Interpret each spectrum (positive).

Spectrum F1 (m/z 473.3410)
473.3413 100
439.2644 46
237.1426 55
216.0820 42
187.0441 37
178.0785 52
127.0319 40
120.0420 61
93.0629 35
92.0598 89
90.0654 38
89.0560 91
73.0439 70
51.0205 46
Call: Ion formula probably C24H50NaO7+. This ion alone may not settle the call. Retention 2.6 min.

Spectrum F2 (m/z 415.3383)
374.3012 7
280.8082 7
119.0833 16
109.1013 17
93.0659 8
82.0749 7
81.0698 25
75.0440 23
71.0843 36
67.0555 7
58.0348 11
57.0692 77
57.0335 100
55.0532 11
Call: Assigned ions: 109.1013 C8H13+, 81.0698 C6H9+, 75.0440 C3H7O2+, 71.0843 C5H11+, 57.0692 C4H9+, 57.0335 C3H5O+. Ion C24H47O5+, likely [M+H]+ of C24H46O5; structure open. Estimated probability 0.77. Retention 2.9 min.
Possible structures for C24H48O6 [M+H-H2O]+ (probability): 3-(2,3-Dihydroxypropoxy)-2-hydroxypropyl stearate, CCCCCCCCCCCCCCCCCC(=O)OCC(O)COCC(O)CO (11%) | [2-(2,3-dihydroxypropoxy)-3-hydroxypropyl] octadecanoate, CCCCCCCCCCCCCCCCCC(=O)OCC(CO)OCC(O)CO (3%) | other (86%)

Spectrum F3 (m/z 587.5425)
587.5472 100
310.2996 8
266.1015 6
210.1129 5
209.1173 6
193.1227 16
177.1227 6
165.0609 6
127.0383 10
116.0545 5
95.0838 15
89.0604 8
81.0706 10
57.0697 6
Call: [M+Na]+ of C36H72N2O2; a weak lead is N-[2-(hexadecanoylamino)ethyl]octadecanamide, CCCCCCCCCCCCCCCCCC(=O)NCCNC(=O)CCCCCCCCCCCCCCC or something close to it. This ion alone may not settle the call. Estimated probability 0.67. Retention 3.3 min.

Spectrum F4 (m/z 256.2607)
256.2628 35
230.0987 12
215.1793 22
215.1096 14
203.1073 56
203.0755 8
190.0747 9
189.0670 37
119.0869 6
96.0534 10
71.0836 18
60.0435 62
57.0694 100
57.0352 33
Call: Main product ions: 60.0435 C2H6NO+, 57.0694 C4H9+. Ion C16H34NO+, likely [M+H]+ of C16H33NO; structure open. Retention 3.0 min.

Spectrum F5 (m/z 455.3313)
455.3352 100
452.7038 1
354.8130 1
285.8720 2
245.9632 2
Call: Ion formula probably C24H48NaO6+. A better scan would help confirm this. Retention 2.9 min.

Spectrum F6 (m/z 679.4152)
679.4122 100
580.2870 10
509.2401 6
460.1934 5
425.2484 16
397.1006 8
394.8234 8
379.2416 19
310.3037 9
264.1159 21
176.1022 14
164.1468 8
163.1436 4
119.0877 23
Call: The ion is C39H60NaO8+. This ion alone may not settle the call. Retention 2.8 min.

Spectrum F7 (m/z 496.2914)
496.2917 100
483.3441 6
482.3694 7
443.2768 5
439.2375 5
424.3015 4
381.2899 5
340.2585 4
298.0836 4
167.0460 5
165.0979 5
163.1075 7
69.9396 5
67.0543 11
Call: Ion formula probably C28H44NNaO3P+. This ion alone may not settle the call. Retention 3.0 min.

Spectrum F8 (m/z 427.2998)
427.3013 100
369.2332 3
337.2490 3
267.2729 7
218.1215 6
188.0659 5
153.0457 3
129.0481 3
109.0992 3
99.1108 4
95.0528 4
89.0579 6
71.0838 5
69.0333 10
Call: Fragments with one fitting formula: 89.0579 C4H9O2+, 71.0838 C5H11+. Often a marker: 89.0579 (polyethylene glycol unit); isomers are possible. Retention 2.7 min.

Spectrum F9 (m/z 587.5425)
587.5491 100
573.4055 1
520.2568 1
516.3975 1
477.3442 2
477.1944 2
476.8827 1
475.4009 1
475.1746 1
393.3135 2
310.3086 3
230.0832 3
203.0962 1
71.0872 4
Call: The ion is C36H72N2NaO2+. This ion alone may not settle the call. Retention 3.3 min.

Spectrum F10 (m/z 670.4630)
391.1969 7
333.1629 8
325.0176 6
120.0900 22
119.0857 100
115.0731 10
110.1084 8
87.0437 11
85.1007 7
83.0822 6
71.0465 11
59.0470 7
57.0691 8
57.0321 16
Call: Ion formula probably C40H64NO7+. A better scan would help confirm this. Estimated probability 0.74. Retention 3.2 min.

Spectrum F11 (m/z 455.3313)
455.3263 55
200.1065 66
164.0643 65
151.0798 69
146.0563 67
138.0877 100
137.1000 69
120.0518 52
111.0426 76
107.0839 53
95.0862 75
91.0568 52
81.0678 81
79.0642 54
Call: Fragments with one fitting formula: 95.0862 C7H11+. Retention 2.8 min.

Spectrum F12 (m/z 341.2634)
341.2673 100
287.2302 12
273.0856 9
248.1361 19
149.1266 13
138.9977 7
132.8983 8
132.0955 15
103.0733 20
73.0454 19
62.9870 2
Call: The ion is C18H38NaO4+. This ion alone may not settle the call. Retention 2.7 min.

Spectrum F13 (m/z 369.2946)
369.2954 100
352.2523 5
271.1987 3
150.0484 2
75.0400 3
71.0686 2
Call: Likely siloxane background ion. A better scan would help confirm this. Estimated probability 0.93. Retention 2.9 min.

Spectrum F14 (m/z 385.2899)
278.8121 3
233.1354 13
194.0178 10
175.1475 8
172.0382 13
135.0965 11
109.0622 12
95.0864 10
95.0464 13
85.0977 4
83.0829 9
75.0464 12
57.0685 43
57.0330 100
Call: [M+Na]+ of C20H42O5; probably 3,6,9,12-Tetraoxatetracosan-1-ol, CCCCCCCCCCCCOCCOCCOCCOCCO or a near isomer. This ion alone may not settle the call. Estimated probability 0.72. Retention 2.7 min.

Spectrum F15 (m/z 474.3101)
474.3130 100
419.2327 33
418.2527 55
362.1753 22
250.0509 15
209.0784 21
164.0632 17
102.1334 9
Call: Ion formula probably C28H45NO3P+. A better scan would help confirm this. Retention 3.0 min.

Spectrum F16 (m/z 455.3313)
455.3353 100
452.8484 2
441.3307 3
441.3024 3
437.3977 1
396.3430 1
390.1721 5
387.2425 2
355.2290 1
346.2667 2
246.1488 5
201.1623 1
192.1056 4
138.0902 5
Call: Ion formula probably C24H48NaO6+. A better scan would help confirm this. Retention 2.9 min.

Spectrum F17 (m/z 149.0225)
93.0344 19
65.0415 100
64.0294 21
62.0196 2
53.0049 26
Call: The ion is C8H5O3+. Some main peaks are unassigned, so the spectrum may be mixed. Retention 3.1 min.

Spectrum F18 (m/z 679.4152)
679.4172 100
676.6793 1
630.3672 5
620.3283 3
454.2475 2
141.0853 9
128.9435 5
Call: The ion is C39H60NaO8+. This ion alone may not settle the call. Retention 2.8 min.

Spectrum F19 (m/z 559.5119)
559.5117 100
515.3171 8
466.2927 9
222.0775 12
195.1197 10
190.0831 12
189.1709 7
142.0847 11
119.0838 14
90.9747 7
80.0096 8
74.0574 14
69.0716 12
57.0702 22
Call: Ion formula probably C34H68N2NaO2+. This ion alone may not settle the call. Retention 2.8 min.

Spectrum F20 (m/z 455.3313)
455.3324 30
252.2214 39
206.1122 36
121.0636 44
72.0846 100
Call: Ion formula probably C24H48NaO6+. A better scan would help confirm this. Some main peaks are unassigned, so the spectrum may be mixed. Retention 2.8 min.

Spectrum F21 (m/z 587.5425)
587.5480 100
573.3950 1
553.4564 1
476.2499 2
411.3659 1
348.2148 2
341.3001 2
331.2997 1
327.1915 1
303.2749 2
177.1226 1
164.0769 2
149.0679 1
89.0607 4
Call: The ion is C36H72N2NaO2+. This ion alone may not settle the call. Retention 3.2 min.

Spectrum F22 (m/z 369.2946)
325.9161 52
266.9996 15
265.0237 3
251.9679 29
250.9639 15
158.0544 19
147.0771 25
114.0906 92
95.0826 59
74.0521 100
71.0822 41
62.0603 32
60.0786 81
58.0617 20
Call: Likely siloxane background ion. A better scan would help confirm this. Estimated probability 0.93. Retention 2.9 min.

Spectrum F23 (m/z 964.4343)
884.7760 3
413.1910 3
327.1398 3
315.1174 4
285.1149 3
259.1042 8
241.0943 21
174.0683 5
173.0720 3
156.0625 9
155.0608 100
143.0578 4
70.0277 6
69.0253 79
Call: Ion formula probably C44H70NO22+. This ion alone may not settle the call. Some main peaks are unassigned, so the spectrum may be mixed. Retention 2.6 min.

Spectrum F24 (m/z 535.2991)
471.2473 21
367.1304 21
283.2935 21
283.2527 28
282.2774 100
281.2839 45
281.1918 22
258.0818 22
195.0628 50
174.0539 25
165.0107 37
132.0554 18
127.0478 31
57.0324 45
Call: Fragments with one fitting formula: 57.0324 C3H5O+. Retention 2.9 min.

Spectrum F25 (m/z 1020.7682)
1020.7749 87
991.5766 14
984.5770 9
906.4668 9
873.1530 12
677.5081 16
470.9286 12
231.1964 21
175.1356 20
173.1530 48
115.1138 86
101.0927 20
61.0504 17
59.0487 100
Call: Fragments with one fitting formula: 59.0487 C3H7O+. Retention 3.1 min.

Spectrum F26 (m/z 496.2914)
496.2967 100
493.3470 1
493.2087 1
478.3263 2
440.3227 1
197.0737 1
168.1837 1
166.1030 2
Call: Ion formula probably C28H44NNaO3P+. This ion alone may not settle the call. Retention 3.0 min.

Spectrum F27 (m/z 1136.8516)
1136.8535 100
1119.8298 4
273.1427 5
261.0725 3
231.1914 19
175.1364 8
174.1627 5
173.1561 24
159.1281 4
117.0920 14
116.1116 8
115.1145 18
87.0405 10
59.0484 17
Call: Precursor loses NH3 to 1119.8298. Fragments with one fitting formula: 117.0920 C6H13O2+, 59.0484 C3H7O+. Retention 3.2 min.

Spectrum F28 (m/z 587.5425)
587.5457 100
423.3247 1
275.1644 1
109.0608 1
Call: The ion is C36H72N2NaO2+. This ion alone may not settle the call. Retention 3.2 min.

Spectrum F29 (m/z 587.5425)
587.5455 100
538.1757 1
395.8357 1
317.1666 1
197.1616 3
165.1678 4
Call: Ion formula probably C36H72N2NaO2+. This ion alone may not settle the call. Retention 3.3 min.

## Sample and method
Source: Antarctic bacteria
Mass spectrometer: Agilent QTOF
Treatment: untreated control
Medium: R2YE
Data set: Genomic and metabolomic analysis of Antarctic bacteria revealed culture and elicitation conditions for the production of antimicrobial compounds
